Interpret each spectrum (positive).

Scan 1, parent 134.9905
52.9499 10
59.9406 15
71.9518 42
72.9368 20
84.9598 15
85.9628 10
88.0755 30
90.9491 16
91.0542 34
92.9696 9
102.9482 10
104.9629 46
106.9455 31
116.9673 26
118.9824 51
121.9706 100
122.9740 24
Likely inorganic or metal-containing ion. Eluted at 13.9 min.

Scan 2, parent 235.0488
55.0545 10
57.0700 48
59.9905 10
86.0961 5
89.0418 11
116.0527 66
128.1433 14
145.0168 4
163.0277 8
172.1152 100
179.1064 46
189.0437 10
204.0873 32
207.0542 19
Precursor loses CO to 207.0542. Eluted at 13.9 min.

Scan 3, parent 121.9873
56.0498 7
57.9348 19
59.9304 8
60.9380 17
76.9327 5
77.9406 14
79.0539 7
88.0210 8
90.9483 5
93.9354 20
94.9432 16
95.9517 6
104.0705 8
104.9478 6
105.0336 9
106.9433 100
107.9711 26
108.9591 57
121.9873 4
Likely inorganic or metal-containing ion. Eluted at 13.9 min.

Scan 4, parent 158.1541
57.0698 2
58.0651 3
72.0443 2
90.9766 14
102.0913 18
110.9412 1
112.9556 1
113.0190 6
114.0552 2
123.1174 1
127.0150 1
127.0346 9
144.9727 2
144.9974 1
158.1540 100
Best ion formula, uncertain: C9H20NO+. Eluted at 13.9 min.

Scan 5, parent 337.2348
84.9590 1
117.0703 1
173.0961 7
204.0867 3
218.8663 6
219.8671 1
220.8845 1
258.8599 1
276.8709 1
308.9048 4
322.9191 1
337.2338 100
Ion formula C18H34NaO4+; adduct and structure open. A better scan would help confirm this. Eluted at 13.9 min.

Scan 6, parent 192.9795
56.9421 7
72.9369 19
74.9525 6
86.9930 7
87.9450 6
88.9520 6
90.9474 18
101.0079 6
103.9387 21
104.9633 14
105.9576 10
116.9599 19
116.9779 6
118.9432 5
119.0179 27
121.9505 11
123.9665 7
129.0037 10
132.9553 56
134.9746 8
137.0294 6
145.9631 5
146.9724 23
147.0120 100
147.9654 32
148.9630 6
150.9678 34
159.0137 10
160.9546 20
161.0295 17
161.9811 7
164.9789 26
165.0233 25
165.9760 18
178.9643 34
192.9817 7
Likely inorganic or metal-containing ion. Eluted at 13.9 min.

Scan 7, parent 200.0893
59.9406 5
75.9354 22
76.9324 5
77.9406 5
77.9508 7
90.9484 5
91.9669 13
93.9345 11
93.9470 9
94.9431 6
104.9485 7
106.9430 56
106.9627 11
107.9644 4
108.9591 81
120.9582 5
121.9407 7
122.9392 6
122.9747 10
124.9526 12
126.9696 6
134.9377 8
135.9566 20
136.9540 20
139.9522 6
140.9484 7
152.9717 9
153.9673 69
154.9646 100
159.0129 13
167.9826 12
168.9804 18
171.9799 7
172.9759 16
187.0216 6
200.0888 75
Likely inorganic or metal-containing ion. Eluted at 13.9 min.

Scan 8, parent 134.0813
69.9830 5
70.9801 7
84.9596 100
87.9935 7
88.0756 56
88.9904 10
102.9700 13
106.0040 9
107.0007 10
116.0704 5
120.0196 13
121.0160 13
Ion formula C5H12NO3+; adduct and structure open. A better scan would help confirm this. Some main peaks are unassigned, so the spectrum may be mixed. Eluted at 13.9 min.

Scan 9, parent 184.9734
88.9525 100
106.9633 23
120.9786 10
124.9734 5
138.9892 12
Likely inorganic or metal-containing ion. Eluted at 14.0 min.

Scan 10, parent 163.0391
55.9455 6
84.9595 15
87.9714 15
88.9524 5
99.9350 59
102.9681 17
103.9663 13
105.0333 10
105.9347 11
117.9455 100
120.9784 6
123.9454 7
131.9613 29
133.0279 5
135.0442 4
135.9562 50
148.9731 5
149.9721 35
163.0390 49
Likely inorganic or metal-containing ion. Eluted at 14.0 min.

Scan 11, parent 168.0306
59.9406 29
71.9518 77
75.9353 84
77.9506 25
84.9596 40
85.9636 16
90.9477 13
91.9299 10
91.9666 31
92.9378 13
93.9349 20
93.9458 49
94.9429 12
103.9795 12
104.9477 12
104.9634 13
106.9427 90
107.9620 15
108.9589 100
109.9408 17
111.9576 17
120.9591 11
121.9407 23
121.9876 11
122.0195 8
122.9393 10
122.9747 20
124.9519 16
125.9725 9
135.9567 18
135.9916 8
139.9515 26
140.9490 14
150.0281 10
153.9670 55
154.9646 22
Likely inorganic or metal-containing ion. Eluted at 14.0 min.

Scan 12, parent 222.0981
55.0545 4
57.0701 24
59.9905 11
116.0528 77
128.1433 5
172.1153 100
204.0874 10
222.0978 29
[M+H]+ of C9H19NOS2; best candidate, uncertain: hydroxy N,N-dibutylcarbamodithioate, CCCCN(CCCC)C(=S)SO. Eluted at 14.0 min.
Assigned peaks: 222.0978 C9H20NOS2+ (precursor); 204.0874 C9H18NS2+ loss of H2O; 172.1153 C9H18NS+ loss of H2OS; 128.1433 C8H18N+ loss of CH2OS2; 116.0528 C5H10NS+; 59.9905 CH2NS+; 57.0701 C4H9+; 55.0545 C4H7+
Structure candidates for C9H19NOS2 [M+H]+, most likely first: hydroxy N,N-dibutylcarbamodithioate, CCCCN(CCCC)C(=S)SO: 0.60; something else: 0.40

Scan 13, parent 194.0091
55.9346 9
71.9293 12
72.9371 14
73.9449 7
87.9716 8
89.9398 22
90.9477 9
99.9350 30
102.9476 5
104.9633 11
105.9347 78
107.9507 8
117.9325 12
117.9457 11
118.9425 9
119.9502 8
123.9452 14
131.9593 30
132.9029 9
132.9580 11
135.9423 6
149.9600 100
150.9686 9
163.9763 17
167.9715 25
Likely inorganic or metal-containing ion. Eluted at 14.0 min.

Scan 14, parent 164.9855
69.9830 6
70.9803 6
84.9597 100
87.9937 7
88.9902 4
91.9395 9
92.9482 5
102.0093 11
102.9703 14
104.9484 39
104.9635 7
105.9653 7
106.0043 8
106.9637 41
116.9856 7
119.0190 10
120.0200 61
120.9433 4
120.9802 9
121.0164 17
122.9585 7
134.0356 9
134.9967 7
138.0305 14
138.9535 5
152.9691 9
Likely inorganic or metal-containing ion. Eluted at 14.0 min.

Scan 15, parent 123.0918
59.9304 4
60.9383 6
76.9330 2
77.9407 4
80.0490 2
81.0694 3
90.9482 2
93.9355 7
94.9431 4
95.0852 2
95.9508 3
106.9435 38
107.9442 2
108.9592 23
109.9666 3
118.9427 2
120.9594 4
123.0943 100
No annotation. Eluted at 14.0 min.

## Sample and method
Species: Mus musculus
Instrument: Q Exactive HF
Run details: material: pancreatic islets
Study: Metabolomics Workbench ST001314 - GNPS Metabolomic Profiles of Pancreatic b-Cells and Islets Exposed to Arsenic, Islets (part-II)
